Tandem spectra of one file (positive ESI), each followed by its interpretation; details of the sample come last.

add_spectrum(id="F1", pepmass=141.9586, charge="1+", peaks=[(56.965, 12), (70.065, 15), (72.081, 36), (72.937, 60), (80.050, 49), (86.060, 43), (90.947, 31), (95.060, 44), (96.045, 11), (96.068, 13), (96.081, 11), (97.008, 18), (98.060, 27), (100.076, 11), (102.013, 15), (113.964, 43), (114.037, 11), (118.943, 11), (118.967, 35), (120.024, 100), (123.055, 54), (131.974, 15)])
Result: Reads as iron adduct ion (FeC3H4NO2+). This scan alone may not settle the call. Elutes at 26 s.

add_spectrum(id="F2", pepmass=241.1546, charge="1+", peaks=[(58.066, 3, "C3H8N+"), (70.066, 3, "C4H8N+"), (72.081, 3, "C4H10N+"), (84.045, 3, "C4H6NO+"), (84.081, 3, "C5H10N+"), (101.060, 2, "C5H9O2+"), (127.153, 2), (224.093, 12), (241.154, 100, "C12H21N2O3+ precursor")])
Result: Tentative composition C12H21N2O3+. This scan alone may not settle the call. Elutes at 25 s.

add_spectrum(id="F3", pepmass=310.1755, charge="1+", peaks=[(70.065, 93, "C4H8N+"), (84.045, 3), (84.081, 21, "C5H10N+"), (98.060, 20, "C5H8NO+"), (116.071, 19, "C5H10NO2+"), (126.055, 20, "C6H8NO2+"), (136.076, 16, "C8H10NO+"), (139.855, 4), (174.195, 4), (185.010, 4), (195.113, 16, "C10H15N2O2+"), (213.123, 100, "C10H17N2O3+ (loss of C5H7NO)"), (240.295, 3), (310.176, 44, "C15H24N3O4+ precursor")])
Result: Likely Pro-Pro-Pro, O=C(O)C1CCCN1C(=O)C1CCCN1C(=O)C1CCCN1 or a close isomer (C15H23N3O4, [M+H]+). Class: Polypeptides. Elutes at 24 s.
Ranked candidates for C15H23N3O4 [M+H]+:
0.78 Pro-Pro-Pro, O=C(O)C1CCCN1C(=O)C1CCCN1C(=O)C1CCCN1
0.22 none of these

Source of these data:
Organism: Rattus
Instrument: Q Exactive
Preparation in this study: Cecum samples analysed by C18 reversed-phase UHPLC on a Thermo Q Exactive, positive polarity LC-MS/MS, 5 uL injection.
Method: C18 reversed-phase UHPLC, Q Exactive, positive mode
Material: cecum
Title: SEED - Rat Cecum
Tags: SEED, CMI, rat, cecum
